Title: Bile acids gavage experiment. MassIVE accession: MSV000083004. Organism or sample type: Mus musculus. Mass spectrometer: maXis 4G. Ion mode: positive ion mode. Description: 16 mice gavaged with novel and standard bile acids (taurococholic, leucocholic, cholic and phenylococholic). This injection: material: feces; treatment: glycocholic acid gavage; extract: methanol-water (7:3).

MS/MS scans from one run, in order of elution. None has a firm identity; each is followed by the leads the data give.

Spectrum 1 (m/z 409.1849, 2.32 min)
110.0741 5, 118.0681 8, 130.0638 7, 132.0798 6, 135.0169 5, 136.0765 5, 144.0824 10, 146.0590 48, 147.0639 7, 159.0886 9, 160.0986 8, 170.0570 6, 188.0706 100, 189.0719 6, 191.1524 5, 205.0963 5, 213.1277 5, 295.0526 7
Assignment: Ion C22H25N4O4+, likely [M+H]+ of C22H24N4O4; structure open. A better scan would help confirm this.
Peak assignments: m/z 132.0798 C9H10N+; m/z 136.0765 C8H10NO+; m/z 146.0590 C7H6N4+•; m/z 159.0886 C5H11N4O2+; m/z 170.0570 C6H8N3O3+; m/z 188.0706 C11H10NO2+; m/z 205.0963 C11H13N2O2+; m/z 213.1277 C15H17O+ (C7H8N4O3 lost)

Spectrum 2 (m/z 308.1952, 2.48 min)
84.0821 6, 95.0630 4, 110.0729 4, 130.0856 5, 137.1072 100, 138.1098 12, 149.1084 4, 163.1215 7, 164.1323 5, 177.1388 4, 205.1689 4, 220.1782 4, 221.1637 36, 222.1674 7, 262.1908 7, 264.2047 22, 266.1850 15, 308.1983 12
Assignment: Ion C16H26N3O3+, likely [M+H]+ of C16H25N3O3; structure open. A better scan would help confirm this.
Peak assignments: m/z 84.0821 C5H10N+; m/z 130.0856 C6H12NO2+ (C10H14N2O lost); m/z 137.1072 C8H13N2+ (C8H13NO3 lost); m/z 149.1084 C9H13N2+ (C7H13NO3 lost); m/z 177.1388 C11H17N2+ (C5H9NO3 lost); m/z 205.1689 C13H21N2+ (C3H5NO3 lost); m/z 221.1637 C13H21N2O+ (C3H5NO2 lost); m/z 262.1908 C15H24N3O+ (CH2O2 lost); m/z 266.1850 C14H24N3O2+ (C2H2O lost); m/z 308.1983 C16H26N3O3+ (precursor)

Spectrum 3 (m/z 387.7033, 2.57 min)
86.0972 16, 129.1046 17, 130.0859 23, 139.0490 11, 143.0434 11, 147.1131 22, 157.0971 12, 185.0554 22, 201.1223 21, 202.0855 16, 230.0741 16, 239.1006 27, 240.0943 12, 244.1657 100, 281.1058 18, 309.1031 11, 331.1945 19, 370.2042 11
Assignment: By mass alone: 86.0972 C5H12N+. Formula: undetermined. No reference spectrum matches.

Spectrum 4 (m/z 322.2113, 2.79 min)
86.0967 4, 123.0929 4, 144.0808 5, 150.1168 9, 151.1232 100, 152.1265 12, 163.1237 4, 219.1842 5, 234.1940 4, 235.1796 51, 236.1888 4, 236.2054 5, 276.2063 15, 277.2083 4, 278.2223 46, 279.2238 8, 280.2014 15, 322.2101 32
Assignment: Losses from the precursor: C2H2O to 280.2014, CO2 to 278.2223. Tentative formulas, best first: C17H28N3O3+ (score 0.82, explains 70%). If right, neutral C17H27N3O3, [M+H]+. Under C17H28N3O3+: fragment formulas: 280.2014 C15H26N3O2+, 278.2223 C16H28N3O+, 276.2063 C16H26N3O+, 235.1796 C14H23N2O+, 163.1237 C10H15N2+, 151.1232 C9H15N2+, 144.0808 C10H10N+. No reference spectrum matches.

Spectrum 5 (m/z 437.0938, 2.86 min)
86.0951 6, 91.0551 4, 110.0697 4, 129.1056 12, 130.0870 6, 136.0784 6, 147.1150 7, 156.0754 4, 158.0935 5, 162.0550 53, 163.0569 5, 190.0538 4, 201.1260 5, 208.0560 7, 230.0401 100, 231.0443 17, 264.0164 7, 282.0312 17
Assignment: Ion formula probably C20H18N2NaO8+.
Peak assignments: m/z 91.0551 C7H7+; m/z 130.0870 C6H12NO2+; m/z 162.0550 C9H8NO2+

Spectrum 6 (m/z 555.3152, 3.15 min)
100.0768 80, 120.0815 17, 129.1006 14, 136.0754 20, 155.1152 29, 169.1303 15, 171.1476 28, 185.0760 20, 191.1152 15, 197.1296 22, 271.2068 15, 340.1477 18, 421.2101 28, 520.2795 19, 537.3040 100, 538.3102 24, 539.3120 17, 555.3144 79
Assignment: Losses from the precursor: H2O + NH3 to 520.2795. By mass alone: 120.0815 C8H10N+, 100.0768 C5H10NO+. Formula: undetermined. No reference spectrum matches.

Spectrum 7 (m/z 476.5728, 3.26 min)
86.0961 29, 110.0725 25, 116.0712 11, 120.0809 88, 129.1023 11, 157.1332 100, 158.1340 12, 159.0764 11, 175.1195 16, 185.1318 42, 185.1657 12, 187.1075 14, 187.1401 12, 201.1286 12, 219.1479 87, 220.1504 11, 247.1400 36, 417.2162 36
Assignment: By mass alone: 120.0809 C8H10N+, 116.0712 C5H10NO2+, 86.0961 C5H12N+. Formula: undetermined. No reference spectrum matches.

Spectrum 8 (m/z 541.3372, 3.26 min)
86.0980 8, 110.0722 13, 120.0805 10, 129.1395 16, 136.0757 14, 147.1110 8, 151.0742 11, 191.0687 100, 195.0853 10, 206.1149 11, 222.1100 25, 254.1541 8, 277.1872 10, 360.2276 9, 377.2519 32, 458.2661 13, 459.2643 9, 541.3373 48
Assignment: Ion formula probably C30H45N4O5+. A better scan would help confirm this.
Peak assignments: m/z 110.0722 C5H8N3+; m/z 120.0805 C8H10N+; m/z 129.1395 C7H17N2+; m/z 136.0757 C8H10NO+; m/z 151.0742 C7H9N3O+•; m/z 191.0687 C9H9N3O2+•; m/z 206.1149 C7H16N3O4+; m/z 222.1100 C7H16N3O5+; m/z 254.1541 C17H20NO+; m/z 277.1872 C11H25N4O4+; m/z 360.2276 C20H30N3O3+ (C10H15NO2 lost); m/z 541.3373 C30H45N4O5+ (precursor)

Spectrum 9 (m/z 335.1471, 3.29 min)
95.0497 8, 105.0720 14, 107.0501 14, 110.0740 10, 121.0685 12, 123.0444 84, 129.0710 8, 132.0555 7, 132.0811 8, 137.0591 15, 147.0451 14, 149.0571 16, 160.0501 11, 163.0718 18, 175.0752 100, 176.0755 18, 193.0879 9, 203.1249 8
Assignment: Ion C18H23O6+, likely [M+H]+ of C18H22O6; structure open.
Peak assignments: m/z 95.0497 C6H7O+; m/z 107.0501 C7H7O+; m/z 123.0444 C7H7O2+; m/z 129.0710 C10H9+; m/z 137.0591 C8H9O2+ (C10H14O4 lost); m/z 147.0451 C9H7O2+ (C9H16O4 lost); m/z 175.0752 C11H11O2+ (C7H12O4 lost)

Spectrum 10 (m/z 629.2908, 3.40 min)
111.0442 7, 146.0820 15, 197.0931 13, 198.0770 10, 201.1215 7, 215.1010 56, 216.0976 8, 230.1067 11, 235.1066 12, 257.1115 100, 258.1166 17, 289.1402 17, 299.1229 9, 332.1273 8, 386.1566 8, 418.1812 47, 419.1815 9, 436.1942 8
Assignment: By mass alone: 146.0820 C6H12NO3+. Formula: undetermined. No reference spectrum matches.

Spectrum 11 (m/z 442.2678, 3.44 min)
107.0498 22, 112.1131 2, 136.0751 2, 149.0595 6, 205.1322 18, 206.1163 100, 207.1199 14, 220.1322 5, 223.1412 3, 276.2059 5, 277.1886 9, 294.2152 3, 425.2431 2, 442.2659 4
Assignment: Ion C25H36N3O4+, likely [M+H]+ of C25H35N3O4; structure open.
Structure candidates for C25H35N3O4 [M+H]+, most likely first: NCCCCN(CCCNC(=O)CCc1ccc(O)cc1)C(=O)CCc1ccc(O)cc1 (in silico) (0.11); O=C(CCc1ccc(O)cc1)NCCCCNCCCNC(=O)CCc1ccc(O)cc1 (in silico) (0.05); something else (0.84)
Peak assignments: m/z 107.0498 C7H7O+; m/z 149.0595 C9H9O2+; m/z 206.1163 C12H16NO2+; m/z 220.1322 C13H18NO2+; m/z 276.2059 C16H26N3O+ (C9H10O3 lost); m/z 442.2659 C25H36N3O4+ (precursor)

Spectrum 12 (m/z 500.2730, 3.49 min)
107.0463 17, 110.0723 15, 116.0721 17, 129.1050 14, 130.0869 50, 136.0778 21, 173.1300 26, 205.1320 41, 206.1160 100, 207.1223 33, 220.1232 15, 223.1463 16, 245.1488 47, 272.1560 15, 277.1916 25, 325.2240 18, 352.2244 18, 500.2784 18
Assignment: Ion formula probably C27H38N3O6+.
Structure candidates for C27H37N3O6 [M+H]+, most likely first: O=C(CO)NCCCCN(CCCNC(=O)CCc1ccc(O)cc1)C(=O)CCc1ccc(O)cc1 (in silico) (0.13); something else (0.87)
Peak assignments: m/z 107.0463 C2H7N2O3+; m/z 110.0723 C5H8N3+; m/z 130.0869 C6H12NO2+; m/z 173.1300 C8H17N2O2+; m/z 245.1488 C11H21N2O4+; m/z 272.1560 C21H20+•; m/z 277.1916 C16H25N2O2+; m/z 325.2240 C18H31NO4+•; m/z 352.2244 C18H30N3O4+ (C9H8O2 lost); m/z 500.2784 C27H38N3O6+ (precursor)

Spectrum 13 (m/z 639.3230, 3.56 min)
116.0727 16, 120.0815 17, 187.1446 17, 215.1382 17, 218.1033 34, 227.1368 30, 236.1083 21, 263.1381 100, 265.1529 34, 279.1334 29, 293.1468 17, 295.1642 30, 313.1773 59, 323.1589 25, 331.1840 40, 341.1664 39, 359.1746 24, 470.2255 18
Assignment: Ion formula probably C30H47N4O11+.
Structure candidates for C30H46N4O11 [M+H]+, most likely first: CC(C)CC(NC(=O)C(NCC(=O)C(O)C(O)C(O)CO)C(C)O)C(=O)NC(Cc1ccccc1)C(=O)N1CCCC1C(=O)O (in silico) (0.14); something else (0.86)
Peak assignments: m/z 120.0815 C8H10N+; m/z 187.1446 C9H19N2O2+; m/z 215.1382 C10H19N2O3+; m/z 218.1033 C9H16NO5+; m/z 227.1368 C6H19N4O5+; m/z 236.1083 C16H14NO+; m/z 263.1381 C14H19N2O3+; m/z 279.1334 C14H19N2O4+; m/z 293.1468 C10H21N4O6+; m/z 295.1642 C15H23N2O4+; m/z 313.1773 C15H25N2O5+; m/z 331.1840 C10H27N4O8+; m/z 359.1746 C18H23N4O4+

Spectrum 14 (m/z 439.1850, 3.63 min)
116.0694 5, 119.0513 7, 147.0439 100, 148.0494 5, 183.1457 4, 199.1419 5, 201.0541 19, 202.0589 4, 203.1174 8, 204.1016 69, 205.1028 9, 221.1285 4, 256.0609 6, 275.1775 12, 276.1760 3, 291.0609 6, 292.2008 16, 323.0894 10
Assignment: Ion C24H27N2O6+, likely [M+H]+ of C24H26N2O6; structure open. A better scan would help confirm this.
Peak assignments: m/z 147.0439 C9H7O2+; m/z 201.0541 C12H9O3+; m/z 203.1174 C12H15N2O+; m/z 204.1016 C12H14NO2+; m/z 256.0609 C14H10NO4+ (C10H17NO2 lost); m/z 275.1775 C16H23N2O2+ (C8H4O4 lost); m/z 291.0609 C13H11N2O6+ (C11H16 lost)

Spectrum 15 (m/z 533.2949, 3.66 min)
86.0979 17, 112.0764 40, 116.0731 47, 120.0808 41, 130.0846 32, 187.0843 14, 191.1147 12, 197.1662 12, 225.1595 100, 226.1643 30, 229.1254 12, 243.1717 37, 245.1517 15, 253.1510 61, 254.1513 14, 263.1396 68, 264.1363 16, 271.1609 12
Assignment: Ion C27H41N4O7+, likely [M+H]+ of C27H40N4O7; structure open.
Peak assignments: m/z 112.0764 C6H10NO+; m/z 120.0808 C8H10N+; m/z 191.1147 C6H15N4O3+; m/z 197.1662 C11H21N2O+; m/z 225.1595 C12H21N2O2+; m/z 243.1717 C12H23N2O3+; m/z 245.1517 C11H21N2O4+; m/z 253.1510 C8H21N4O5+; m/z 254.1513 C12H20N3O3+; m/z 263.1396 C14H19N2O3+; m/z 271.1609 C8H23N4O6+

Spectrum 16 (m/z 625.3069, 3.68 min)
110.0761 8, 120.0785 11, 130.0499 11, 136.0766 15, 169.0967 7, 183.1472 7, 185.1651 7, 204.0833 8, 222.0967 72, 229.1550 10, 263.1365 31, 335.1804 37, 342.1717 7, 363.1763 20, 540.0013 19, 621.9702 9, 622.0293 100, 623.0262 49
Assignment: Ion formula probably C29H45N4O11+. A better scan would help confirm this.
Peak assignments: m/z 130.0499 C5H8NO3+; m/z 136.0766 C8H10NO+; m/z 169.0967 C8H13N2O2+; m/z 185.1651 C10H21N2O+; m/z 222.0967 C8H16NO6+; m/z 229.1550 C11H21N2O3+; m/z 263.1365 C9H19N4O5+; m/z 342.1717 C20H24NO4+; m/z 363.1763 C15H27N2O8+

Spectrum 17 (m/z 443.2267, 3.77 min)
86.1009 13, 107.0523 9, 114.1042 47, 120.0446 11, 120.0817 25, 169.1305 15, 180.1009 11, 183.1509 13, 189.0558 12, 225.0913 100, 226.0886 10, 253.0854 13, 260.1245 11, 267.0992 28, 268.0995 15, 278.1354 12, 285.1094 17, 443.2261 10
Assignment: Ion C23H31N4O5+, likely [M+H]+ of C23H30N4O5; structure open. A better scan would help confirm this.
Peak assignments: m/z 120.0446 C7H6NO+; m/z 120.0817 C8H10N+; m/z 183.1509 C10H19N2O+; m/z 189.0558 C11H9O3+; m/z 225.0913 C15H13O2+; m/z 253.0854 C16H13O3+ (C7H18N4O2 lost); m/z 260.1245 C10H18N3O5+ (C13H13N lost); m/z 267.0992 C12H15N2O5+ (C11H16N2 lost); m/z 285.1094 C15H15N3O3+•; m/z 443.2261 C23H31N4O5+ (precursor)

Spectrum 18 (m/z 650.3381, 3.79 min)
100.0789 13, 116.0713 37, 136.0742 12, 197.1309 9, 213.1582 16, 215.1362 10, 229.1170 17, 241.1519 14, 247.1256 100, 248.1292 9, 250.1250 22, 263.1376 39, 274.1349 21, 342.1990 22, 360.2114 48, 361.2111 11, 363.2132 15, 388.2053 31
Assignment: Ion C31H48N5O10+, likely [M+H]+ of C31H47N5O10; structure open.
Peak assignments: m/z 116.0713 C5H10NO2+; m/z 241.1519 C7H21N4O5+; m/z 388.2053 C12H30N5O9+

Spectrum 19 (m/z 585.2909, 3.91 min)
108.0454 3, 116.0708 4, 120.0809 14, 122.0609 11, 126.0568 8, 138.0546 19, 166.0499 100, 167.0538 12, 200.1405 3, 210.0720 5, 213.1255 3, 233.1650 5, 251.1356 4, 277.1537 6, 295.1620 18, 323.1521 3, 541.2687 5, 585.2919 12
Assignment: By mass alone: 122.0609 C7H8NO+, 120.0809 C8H10N+. Formula: undetermined. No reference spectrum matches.

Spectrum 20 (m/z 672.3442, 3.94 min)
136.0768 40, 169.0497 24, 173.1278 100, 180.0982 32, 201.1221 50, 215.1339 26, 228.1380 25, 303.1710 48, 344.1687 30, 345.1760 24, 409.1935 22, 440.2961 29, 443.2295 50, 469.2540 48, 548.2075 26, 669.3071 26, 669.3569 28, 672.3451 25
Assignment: By mass alone: 136.0768 C8H10NO+. Formula: undetermined. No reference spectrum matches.

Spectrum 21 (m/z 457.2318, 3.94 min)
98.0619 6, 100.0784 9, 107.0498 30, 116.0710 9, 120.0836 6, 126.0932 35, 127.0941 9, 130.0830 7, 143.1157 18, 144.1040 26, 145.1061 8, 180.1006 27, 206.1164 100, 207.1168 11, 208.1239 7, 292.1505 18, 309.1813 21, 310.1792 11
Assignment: Ion formula probably C25H33N2O6+.
Structure candidates for C25H32N2O6 [M+H]+, most likely first: O=C(O)CCCN(CCCNC(=O)CCc1ccc(O)cc1)C(=O)CCc1ccc(O)cc1 (in silico) (0.12); something else (0.88)
Peak assignments: m/z 107.0498 C7H7O+; m/z 116.0710 C5H10NO2+; m/z 206.1164 C12H16NO2+; m/z 309.1813 C16H25N2O4+ (C9H8O2 lost); m/z 310.1792 C20H24NO2+ (C5H9NO4 lost)

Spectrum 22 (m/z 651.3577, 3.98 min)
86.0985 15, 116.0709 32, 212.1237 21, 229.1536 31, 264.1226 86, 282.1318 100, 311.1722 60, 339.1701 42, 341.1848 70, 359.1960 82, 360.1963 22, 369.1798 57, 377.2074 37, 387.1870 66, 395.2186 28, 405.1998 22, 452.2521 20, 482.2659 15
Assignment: Ion C32H51N4O10+, likely [M+H]+ of C32H50N4O10; structure open.
Peak assignments: m/z 116.0709 C5H10NO2+; m/z 212.1237 C6H18N3O5+; m/z 229.1536 C11H21N2O3+; m/z 264.1226 C14H18NO4+; m/z 339.1701 C20H23N2O3+; m/z 359.1960 C20H27N2O4+; m/z 360.1963 C12H30N3O9+; m/z 377.2074 C20H29N2O5+; m/z 387.1870 C16H27N4O7+; m/z 395.2186 C20H31N2O6+

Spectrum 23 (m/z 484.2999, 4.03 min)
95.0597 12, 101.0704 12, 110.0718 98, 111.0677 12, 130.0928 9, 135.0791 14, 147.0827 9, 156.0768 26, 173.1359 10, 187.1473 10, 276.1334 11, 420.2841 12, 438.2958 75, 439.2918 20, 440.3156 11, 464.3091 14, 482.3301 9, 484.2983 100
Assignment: Losses from the precursor: CO2 to 440.3156, CH2O2 to 438.2958. By mass alone: 101.0704 C4H9N2O+. Tentative formulas, best first: C24H42N3O7+ (score 0.19, explains 80%). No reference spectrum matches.

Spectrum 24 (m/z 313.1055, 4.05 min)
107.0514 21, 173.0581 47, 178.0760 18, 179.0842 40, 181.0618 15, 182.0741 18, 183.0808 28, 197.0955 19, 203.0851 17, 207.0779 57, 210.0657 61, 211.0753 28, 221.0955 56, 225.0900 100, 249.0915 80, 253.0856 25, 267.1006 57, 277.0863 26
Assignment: Ion C18H17O5+, likely [M+H]+ of C18H16O5; structure open.
Peak assignments: m/z 182.0741 C13H10O+•; m/z 183.0808 C13H11O+ (C5H6O4 lost); m/z 197.0955 C14H13O+ (C4H4O4 lost); m/z 203.0851 C16H11+ (C2H6O5 lost); m/z 211.0753 C14H11O2+ (C4H6O3 lost); m/z 221.0955 C16H13O+ (C2H4O4 lost); m/z 225.0900 C15H13O2+ (C3H4O3 lost); m/z 249.0915 C17H13O2+ (CH2O2 + H2O lost); m/z 253.0856 C16H13O3+ (C2H4O2 lost); m/z 267.1006 C17H15O3+ (CH2O2 lost); m/z 277.0863 C18H13O3+ (2 H2O lost)

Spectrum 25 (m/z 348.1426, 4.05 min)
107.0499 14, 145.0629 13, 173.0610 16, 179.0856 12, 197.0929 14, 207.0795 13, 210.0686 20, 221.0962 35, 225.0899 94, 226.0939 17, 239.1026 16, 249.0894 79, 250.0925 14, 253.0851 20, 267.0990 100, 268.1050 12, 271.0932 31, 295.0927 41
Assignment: Composition C18H22NO6+; not identified further. A better scan would help confirm this.
